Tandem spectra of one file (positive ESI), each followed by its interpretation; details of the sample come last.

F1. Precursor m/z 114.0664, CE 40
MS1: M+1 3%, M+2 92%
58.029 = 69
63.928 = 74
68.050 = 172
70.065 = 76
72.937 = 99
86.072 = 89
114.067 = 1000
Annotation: C4H8N3O+; most likely C4H7N3O as [M+H]+. No structure assigned. Eluted at 15.4 min.

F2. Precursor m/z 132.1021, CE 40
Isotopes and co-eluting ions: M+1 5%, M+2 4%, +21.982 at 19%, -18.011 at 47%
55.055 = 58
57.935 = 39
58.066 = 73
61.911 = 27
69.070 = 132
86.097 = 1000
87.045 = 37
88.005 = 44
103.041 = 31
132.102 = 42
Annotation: Tentatively Isoleucine, CCC(C)C(N)C(=O)O or a related isomer (C6H13NO2, [M+H]+). Class: Carboxylic acids and derivatives. Eluted at 15.4 min.
Chance of each structure for C6H13NO2 [M+H]+: Isoleucine, CCC(C)C(N)C(=O)O 0.26; Leucine, CC(C)CC(N)C(=O)O 0.09; Norleucine, CCCCC(N)C(=O)O 0.03; other 0.62
Peak assignments: 55.055 C4H7+ (loss of C2H7NO2); 58.066 C3H8N+ (loss of C3H6O2); 69.070 C5H9+ (loss of CH5NO2); 86.097 C5H12N+ (loss of CH2O2); 132.102 C6H14NO2+ precursor

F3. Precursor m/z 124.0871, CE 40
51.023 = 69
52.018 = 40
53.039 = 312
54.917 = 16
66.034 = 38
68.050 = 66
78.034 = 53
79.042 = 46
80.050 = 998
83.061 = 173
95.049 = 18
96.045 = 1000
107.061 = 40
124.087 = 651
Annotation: C6H10N3+; most likely C6H9N3 as [M+H]+. No structure assigned. The spectrum may be mixed. Eluted at 15.4 min.
Chance of each structure for C6H9N3 [M+H]+: benzene-1,3,5-triamine, Nc1cc(N)cc(N)c1 0.12; 2,5-dimethylpyrimidin-4-amine, Cc1ncc(C)c(N)n1 0.05; 2-amino-4,6-dimethylpyrimidine, Cc1cc(C)nc(N)n1 0.04; other 0.79
Peak assignments: 51.023 C4H3+ (loss of C2H7N3); 52.018 C3H2N+ (loss of C3H8N2); 53.039 C4H5+ (loss of C2H5N3); 68.050 C4H6N+ (loss of C2H4N2); 78.034 C5H4N+ (loss of CH6N2); 80.050 C5H6N+ (loss of CH4N2); 83.061 C4H7N2+ (loss of C2H3N); 107.061 C6H7N2+ (loss of NH3); 124.087 C6H10N3+ precursor

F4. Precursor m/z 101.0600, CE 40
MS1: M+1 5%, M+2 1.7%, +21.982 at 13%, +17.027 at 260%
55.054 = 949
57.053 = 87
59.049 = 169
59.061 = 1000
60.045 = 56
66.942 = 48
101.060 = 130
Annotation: C5H9O2+; most likely C5H8O2 as [M+H]+. No structure assigned. This scan alone may not settle the call. Eluted at 15.4 min.
Chance of each structure for C5H8O2 [M+H]+: 5-valerolactone, O=C1CCCCO1 0.32; Tiglic acid, CC=C(C)C(=O)O 0.11; Gamma-Valerolactone, CC1CCC(=O)O1 0.09; 3,3-Dimethylacrylic acid, CC(C)=CC(=O)O 0.07; Acetylacetone, CC(=O)CC(C)=O 0.05; other 0.36
Peak assignments: 55.054 C4H7+ (loss of CH2O2); 59.049 C3H7O+ (loss of C2H2O); 101.060 C5H9O2+ precursor

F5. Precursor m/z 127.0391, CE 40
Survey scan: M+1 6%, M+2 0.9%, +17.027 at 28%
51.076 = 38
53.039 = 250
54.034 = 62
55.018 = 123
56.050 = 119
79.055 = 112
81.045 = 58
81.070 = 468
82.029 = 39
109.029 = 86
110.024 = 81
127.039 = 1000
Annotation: Ion formula C6H7O3+; adduct and structure open. Eluted at 15.4 min.

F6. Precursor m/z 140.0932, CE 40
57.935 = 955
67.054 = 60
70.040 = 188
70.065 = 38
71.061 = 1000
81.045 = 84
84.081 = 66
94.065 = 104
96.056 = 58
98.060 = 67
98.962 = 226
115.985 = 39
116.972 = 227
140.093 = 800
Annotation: C5H10N5+; most likely C5H9N5 as [M+H]+. No structure assigned. The spectrum may be mixed. Eluted at 15.4 min.

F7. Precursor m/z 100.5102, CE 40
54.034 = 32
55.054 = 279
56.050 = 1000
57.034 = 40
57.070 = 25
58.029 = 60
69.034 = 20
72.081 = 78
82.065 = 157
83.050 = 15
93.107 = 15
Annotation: No annotation. The spectrum may be mixed. Eluted at 15.5 min.

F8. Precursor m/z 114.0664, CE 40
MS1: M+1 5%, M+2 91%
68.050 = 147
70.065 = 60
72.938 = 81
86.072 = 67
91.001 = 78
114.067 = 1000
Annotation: C4H8N3O+; most likely C4H7N3O as [M+H]+. No structure assigned. Eluted at 15.5 min.

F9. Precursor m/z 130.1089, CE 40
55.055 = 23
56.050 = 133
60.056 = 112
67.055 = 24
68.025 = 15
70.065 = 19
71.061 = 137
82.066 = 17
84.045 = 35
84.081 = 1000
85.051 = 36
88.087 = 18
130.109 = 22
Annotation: C4H12N5+; most likely C4H11N5 as [M+H]+. No structure assigned. Some main peaks are unassigned, so the spectrum may be mixed. The spectrum may be mixed. Eluted at 15.5 min.

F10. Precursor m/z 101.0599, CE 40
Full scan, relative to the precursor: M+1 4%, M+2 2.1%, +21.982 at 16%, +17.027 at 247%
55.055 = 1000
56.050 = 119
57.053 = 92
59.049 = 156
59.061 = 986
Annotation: C5H9O2+; most likely C5H8O2 as [M+H]+. No structure assigned. Eluted at 15.5 min.
Chance of each structure for C5H8O2 [M+H]+: 5-valerolactone, O=C1CCCCO1 0.16; 3,3-Dimethylacrylic acid, CC(C)=CC(=O)O 0.06; 4-pentenoic acid, C=CCCC(=O)O 0.05; Tiglic acid, CC=C(C)C(=O)O 0.05; Gamma-Valerolactone, CC1CCC(=O)O1 0.03; other 0.65
Peak assignments: 55.055 C4H7+ (loss of CH2O2); 59.049 C3H7O+ (loss of C2H2O)

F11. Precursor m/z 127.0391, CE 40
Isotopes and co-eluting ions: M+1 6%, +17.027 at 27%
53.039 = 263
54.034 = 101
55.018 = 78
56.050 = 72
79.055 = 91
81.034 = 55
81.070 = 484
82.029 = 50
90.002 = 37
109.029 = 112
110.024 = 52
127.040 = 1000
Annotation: Ion formula C6H7O3+; adduct and structure open. Eluted at 15.5 min.

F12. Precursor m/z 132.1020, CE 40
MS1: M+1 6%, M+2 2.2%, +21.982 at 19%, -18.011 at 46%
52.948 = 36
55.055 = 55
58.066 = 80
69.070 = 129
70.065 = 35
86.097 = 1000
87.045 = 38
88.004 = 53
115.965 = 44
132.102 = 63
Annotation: Tentatively Isoleucine, CCC(C)C(N)C(=O)O or a related isomer (C6H13NO2, [M+H]+). Class: Carboxylic acids and derivatives. Eluted at 15.6 min.
Chance of each structure for C6H13NO2 [M+H]+: Isoleucine, CCC(C)C(N)C(=O)O 0.26; Leucine, CC(C)CC(N)C(=O)O 0.09; Norleucine, CCCCC(N)C(=O)O 0.03; other 0.62
Peak assignments: 55.055 C4H7+ (loss of C2H7NO2); 58.066 C3H8N+ (loss of C3H6O2); 69.070 C5H9+ (loss of CH5NO2); 86.097 C5H12N+ (loss of CH2O2); 132.102 C6H14NO2+ precursor

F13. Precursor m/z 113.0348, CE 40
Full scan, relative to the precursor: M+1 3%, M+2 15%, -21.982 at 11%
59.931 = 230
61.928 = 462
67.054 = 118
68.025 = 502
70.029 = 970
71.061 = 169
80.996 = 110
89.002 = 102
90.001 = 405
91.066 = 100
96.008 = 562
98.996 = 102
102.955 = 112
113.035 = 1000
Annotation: [M+H]+ of C4H4N2O2; best candidate, uncertain: Uracil, O=c1cc[nH]c(=O)[nH]1. Eluted at 15.6 min.

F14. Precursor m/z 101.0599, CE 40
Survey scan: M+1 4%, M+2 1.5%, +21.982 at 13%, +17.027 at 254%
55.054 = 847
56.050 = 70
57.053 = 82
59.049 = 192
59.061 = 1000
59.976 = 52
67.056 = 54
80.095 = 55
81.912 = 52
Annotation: C5H9O2+; most likely C5H8O2 as [M+H]+. No structure assigned. This scan alone may not settle the call. Eluted at 15.6 min.
Chance of each structure for C5H8O2 [M+H]+: 5-valerolactone, O=C1CCCCO1 0.29; 3,3-Dimethylacrylic acid, CC(C)=CC(=O)O 0.05; 4-pentenoic acid, C=CCCC(=O)O 0.05; Tiglic acid, CC=C(C)C(=O)O 0.04; Gamma-Valerolactone, CC1CCC(=O)O1 0.03; other 0.54
Peak assignments: 55.054 C4H7+ (loss of CH2O2); 59.049 C3H7O+ (loss of C2H2O)

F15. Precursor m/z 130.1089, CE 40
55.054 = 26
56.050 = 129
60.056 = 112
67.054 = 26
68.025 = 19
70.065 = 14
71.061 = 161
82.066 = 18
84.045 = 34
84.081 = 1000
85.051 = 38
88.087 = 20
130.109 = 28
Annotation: C4H12N5+; most likely C4H11N5 as [M+H]+. No structure assigned. Some main peaks are unassigned, so the spectrum may be mixed. The spectrum may be mixed. Eluted at 15.7 min.

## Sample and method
Source: Homo sapiens
Mass spectrometer: Thermo Fusion Tribrid Orbitrap
Run details: extract: 80% methanol with 0.1% formic acid; material: feces; treatment: defined diet; chromatography: Reversed phase; BEH C18 column (2.1 × 100 mm, 1.7 µm particle size; )
Data set: Global profiling for human feces
Accession: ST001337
